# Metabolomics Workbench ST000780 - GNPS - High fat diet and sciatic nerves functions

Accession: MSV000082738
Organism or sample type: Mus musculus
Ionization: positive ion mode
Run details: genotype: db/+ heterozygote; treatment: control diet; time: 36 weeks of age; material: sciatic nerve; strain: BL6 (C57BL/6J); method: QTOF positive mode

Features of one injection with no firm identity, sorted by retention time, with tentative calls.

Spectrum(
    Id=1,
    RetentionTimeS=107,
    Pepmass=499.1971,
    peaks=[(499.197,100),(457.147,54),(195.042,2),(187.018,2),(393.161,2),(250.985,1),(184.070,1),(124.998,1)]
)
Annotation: Best ion formula, uncertain: C22H38NaO7P2+. This ion alone may not settle the call.

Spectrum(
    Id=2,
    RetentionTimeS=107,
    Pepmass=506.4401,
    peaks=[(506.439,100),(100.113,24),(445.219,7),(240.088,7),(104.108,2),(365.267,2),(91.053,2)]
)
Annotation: Low-mass fragments fit 104.108 C5H14NO+, 100.113 C6H14N+.

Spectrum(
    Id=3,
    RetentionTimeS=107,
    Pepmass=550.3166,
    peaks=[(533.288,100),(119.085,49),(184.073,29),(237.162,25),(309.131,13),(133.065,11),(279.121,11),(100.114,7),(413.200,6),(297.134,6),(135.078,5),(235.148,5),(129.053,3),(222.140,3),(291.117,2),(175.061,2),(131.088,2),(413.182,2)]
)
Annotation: Unknown.

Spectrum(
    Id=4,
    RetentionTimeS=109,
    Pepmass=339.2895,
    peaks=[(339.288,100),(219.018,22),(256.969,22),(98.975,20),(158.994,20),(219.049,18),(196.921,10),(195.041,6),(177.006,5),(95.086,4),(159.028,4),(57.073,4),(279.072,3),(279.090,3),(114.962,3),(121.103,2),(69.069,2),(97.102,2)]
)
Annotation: Low-mass fragments fit 97.102 C7H13+, 95.086 C7H11+, 69.069 C5H9+.

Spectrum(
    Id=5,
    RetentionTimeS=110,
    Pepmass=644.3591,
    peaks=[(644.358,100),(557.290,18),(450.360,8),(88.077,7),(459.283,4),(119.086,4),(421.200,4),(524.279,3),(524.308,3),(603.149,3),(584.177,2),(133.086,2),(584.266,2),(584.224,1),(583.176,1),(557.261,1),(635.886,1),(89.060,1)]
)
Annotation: Low-mass fragments fit 119.086 C9H11+, 89.060 C4H9O2+, 88.077 C4H10NO+.

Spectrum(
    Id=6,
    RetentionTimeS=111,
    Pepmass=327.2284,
    peaks=[(119.086,100,"C9H11+"),(327.225,39),(207.100,10),(152.059,8),(251.046,8),(103.041,7),(220.127,6),(215.025,5),(253.162,4),(91.053,3),(168.065,3),(206.943,3),(105.080,3),(57.040,2),(235.142,2),(147.080,2),(174.989,2)]
)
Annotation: Ion C20H32NaO2+, likely [M+Na]+ of C20H32O2; structure open. (p = 0.85)

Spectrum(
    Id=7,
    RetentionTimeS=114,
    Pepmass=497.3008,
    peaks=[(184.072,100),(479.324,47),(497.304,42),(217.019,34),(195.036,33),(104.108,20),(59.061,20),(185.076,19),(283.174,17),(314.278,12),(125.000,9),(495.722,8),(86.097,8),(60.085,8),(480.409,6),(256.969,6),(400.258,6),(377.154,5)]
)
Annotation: Low-mass fragments fit 104.108 C5H14NO+, 86.097 C5H12N+, 59.061 C2H7N2+. Commonly read as 104.108 (choline), though other structures fit.

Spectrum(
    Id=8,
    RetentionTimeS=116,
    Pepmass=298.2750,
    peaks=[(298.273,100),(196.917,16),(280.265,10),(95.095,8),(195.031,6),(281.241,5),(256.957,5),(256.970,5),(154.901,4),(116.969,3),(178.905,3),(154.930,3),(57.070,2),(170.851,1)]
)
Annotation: Best ion formula, uncertain: C18H36NO2+. A better scan would help confirm this.

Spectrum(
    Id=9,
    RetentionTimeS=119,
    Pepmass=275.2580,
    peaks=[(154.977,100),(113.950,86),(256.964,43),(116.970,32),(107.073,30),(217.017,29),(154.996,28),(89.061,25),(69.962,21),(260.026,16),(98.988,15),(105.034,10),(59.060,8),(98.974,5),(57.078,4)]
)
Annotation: Low-mass fragments fit 89.061 C4H9O2+, 59.060 C2H7N2+. Commonly read as 89.061 (polyethylene glycol unit), though other structures fit.

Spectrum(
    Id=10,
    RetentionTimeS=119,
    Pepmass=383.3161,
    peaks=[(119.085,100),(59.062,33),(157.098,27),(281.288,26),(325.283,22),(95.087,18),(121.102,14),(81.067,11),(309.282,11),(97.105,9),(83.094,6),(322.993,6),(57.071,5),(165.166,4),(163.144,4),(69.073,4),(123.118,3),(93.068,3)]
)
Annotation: Low-mass fragments fit 121.102 C9H13+, 95.087 C7H11+.

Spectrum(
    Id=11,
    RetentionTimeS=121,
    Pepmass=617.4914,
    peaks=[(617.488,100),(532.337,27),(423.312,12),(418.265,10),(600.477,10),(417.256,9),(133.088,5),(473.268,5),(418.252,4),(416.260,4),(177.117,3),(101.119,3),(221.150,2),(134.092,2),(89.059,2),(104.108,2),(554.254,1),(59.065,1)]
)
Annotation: Low-mass fragments fit 104.108 C5H14NO+, 89.059 C4H9O2+.

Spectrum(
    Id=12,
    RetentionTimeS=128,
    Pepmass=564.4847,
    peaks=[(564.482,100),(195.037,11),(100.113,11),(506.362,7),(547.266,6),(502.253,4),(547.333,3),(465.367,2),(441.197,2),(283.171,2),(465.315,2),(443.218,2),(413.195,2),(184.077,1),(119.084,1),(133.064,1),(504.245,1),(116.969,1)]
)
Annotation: Low-mass fragments fit 100.113 C6H14N+.

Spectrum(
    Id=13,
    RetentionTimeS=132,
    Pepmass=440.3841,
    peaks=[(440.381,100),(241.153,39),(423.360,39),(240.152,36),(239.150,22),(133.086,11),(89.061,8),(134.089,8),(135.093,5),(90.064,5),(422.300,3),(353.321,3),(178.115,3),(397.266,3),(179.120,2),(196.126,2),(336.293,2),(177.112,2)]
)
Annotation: Best ion formula, uncertain: C23H52NO6+. What was isolated is the M+2 isotope of that ion.

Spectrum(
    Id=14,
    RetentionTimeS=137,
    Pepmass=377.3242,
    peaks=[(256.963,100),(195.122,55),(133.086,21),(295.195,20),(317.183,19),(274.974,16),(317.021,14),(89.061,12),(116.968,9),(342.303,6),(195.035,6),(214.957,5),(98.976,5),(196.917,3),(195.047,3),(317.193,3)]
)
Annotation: Best ion formula, uncertain: C21H45O5+.

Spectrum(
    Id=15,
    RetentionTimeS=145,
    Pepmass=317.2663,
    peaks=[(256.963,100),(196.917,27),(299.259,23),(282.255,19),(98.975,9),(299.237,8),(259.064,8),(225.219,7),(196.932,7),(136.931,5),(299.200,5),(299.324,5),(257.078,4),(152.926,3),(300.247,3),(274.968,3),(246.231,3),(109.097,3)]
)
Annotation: Best ion formula, uncertain: C18H37O4+. The call may need more than this one scan.
